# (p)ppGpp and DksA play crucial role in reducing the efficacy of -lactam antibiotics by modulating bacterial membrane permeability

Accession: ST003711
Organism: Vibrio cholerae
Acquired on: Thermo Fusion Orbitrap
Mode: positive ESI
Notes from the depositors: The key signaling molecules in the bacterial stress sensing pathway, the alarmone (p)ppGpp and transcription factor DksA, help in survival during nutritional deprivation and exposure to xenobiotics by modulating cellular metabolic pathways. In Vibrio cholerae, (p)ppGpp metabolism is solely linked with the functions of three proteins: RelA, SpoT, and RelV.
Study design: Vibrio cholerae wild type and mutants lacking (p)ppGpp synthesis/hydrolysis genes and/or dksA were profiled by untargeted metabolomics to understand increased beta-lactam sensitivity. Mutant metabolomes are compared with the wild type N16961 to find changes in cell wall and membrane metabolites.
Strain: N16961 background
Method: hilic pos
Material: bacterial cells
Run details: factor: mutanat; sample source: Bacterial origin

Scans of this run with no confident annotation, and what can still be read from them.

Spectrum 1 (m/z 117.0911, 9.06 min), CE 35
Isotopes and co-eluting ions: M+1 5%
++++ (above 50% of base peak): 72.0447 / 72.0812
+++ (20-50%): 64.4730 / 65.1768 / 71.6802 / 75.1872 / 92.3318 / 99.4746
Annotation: Likely formula C6H12O2 ([M+H]+, ion C6H13O2+). Much of the strong signal is not assigned to this ion.

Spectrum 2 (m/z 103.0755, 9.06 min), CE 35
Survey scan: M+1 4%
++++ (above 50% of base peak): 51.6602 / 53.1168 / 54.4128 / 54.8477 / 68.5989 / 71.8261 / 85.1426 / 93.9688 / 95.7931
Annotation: The ion is C5H11O2+. This scan alone may not settle the call. Much of the strong signal is not assigned to this ion.

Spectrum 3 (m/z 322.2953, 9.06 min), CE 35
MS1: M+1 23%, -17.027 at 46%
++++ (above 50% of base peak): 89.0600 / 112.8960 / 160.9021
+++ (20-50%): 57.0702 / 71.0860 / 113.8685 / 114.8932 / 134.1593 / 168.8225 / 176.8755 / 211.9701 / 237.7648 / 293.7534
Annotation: No confident formula. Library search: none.

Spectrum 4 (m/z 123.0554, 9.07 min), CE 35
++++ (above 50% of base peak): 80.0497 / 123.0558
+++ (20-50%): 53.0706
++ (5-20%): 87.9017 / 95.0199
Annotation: Likely formula C6H6N2O ([M+H]+, ion C6H7N2O+).
Chance of each structure for C6H6N2O [M+H]+: 48% Nicotinamide, NC(=O)c1cccnc1 | 19% Isonicotinamide, NC(=O)c1ccncc1 | 9% 4H-pyrrolo[1,2-e][1,2,5]oxadiazine, C1=NOc2cccn2C1 | 24% none of these
Assigned peaks: 80.0497 = C5H6N+ (HNCO lost) | 123.0558 = precursor

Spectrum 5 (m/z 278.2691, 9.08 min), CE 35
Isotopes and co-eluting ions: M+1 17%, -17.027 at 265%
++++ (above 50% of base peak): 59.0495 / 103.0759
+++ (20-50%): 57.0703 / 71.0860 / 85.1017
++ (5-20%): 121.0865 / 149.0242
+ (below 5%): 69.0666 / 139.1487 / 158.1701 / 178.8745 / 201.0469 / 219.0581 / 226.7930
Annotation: Tentatively 1-[2-(2-methoxyethoxy)ethoxy]decane, CCCCCCCCCCOCCOCCOC or a related isomer (C15H32O3, [M+NH4]+). Class: Organooxygen compounds.
Chance of each structure for C15H32O3 [M+NH4]+: 52% 1-[2-(2-methoxyethoxy)ethoxy]decane, CCCCCCCCCCOCCOCCOC | 4% 2-(1-decoxypropan-2-yloxy)ethanol, CCCCCCCCCCOCC(C)OCCO | 44% none of these
Assigned peaks: 57.0703 = C4H9+ | 59.0495 = C3H7O+ | 71.0860 = C5H11+ | 85.1017 = C6H13+ | 103.0759 = C5H11O2+ | 121.0865 = C5H13O3+

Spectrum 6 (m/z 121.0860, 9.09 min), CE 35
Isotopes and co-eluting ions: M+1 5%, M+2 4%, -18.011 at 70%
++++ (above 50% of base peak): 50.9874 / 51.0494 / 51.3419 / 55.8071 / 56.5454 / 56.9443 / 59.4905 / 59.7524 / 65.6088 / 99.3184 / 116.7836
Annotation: Likely formula C5H12O3 ([M+H]+, ion C5H13O3+). Much of the strong signal is not assigned to this ion.

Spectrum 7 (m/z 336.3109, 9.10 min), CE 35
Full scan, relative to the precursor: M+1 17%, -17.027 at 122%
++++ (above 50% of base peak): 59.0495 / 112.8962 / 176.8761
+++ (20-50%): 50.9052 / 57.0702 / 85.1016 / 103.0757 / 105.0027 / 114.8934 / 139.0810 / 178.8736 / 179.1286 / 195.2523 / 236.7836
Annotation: Ion formula probably C18H42NO4+. This scan alone may not settle the call. Much of the strong signal is not assigned to this ion.

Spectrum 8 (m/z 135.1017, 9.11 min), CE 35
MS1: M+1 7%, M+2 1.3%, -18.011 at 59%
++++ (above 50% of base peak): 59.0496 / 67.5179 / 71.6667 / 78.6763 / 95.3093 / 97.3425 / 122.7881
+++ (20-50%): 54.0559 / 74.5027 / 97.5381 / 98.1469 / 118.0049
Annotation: Likely formula C6H14O3 ([M+H]+, ion C6H15O3+). Much of the strong signal is not assigned to this ion.

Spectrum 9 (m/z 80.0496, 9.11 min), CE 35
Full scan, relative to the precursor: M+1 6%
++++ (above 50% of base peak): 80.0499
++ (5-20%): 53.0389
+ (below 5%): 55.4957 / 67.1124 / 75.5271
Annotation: The ion is C5H6N+. This scan alone may not settle the call.
Assigned peaks: 53.0389 = C4H5+ (HCN lost) | 80.0499 = precursor

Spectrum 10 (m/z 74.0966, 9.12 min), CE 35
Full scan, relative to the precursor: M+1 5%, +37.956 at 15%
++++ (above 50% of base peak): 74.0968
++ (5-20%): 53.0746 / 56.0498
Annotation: The ion is C4H12N+. This scan alone may not settle the call.

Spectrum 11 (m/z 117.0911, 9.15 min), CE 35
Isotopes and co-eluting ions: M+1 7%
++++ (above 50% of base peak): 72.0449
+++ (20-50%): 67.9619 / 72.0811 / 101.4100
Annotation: Likely formula C6H12O2 ([M+H]+, ion C6H13O2+). Much of the strong signal is not assigned to this ion.

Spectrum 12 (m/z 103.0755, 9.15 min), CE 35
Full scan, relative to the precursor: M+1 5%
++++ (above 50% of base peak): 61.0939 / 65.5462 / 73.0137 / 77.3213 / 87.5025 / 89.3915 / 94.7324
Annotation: The ion is C5H11O2+. This scan alone may not settle the call. Much of the strong signal is not assigned to this ion.

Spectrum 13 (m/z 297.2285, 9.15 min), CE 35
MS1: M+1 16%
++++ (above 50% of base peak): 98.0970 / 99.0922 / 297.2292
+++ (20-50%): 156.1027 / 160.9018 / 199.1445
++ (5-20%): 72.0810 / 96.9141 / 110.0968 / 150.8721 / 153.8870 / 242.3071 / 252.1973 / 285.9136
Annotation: Ranked ion formulas (unconfirmed): C15H29N4O2+, score 0.65. If right, neutral C15H28N4O2, [M+H]+. Under C15H29N4O2+: fragments: 199.1445 C10H19N2O2+, 156.1027 C8H14NO2+, 110.0968 C7H12N+, 99.0922 C5H11N2+, 98.0970 C6H12N+, 72.0810 C4H10N+. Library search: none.

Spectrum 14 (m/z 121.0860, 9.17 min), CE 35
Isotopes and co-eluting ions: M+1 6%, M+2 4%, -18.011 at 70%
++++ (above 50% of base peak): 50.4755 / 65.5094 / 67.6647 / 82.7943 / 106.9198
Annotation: Ion formula probably C5H13O3+. This scan alone may not settle the call. Much of the strong signal is not assigned to this ion.

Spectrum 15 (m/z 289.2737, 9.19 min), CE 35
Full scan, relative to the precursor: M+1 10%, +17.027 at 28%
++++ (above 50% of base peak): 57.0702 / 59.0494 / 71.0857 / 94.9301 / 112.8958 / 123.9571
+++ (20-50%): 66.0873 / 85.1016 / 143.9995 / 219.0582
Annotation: Likely formula C17H36O3 ([M+H]+, ion C17H37O3+). Much of the strong signal is not assigned to this ion.
